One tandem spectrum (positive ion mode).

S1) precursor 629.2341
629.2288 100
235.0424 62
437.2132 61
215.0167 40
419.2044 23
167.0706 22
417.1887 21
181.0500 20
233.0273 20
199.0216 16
Small ions: 167.0706 C9H11O3+. RT 4.0 min.

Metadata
Sample origin: Stachytarpheta cayennensis
Instrument: Q Exactive
Sample metadata: extract: methanol-water (4:1); method: C18 reverse phase, positive mode, Q Exactive; material: plant; latitude and longitude as deposited: 21.63 N, 158.04 W
Study: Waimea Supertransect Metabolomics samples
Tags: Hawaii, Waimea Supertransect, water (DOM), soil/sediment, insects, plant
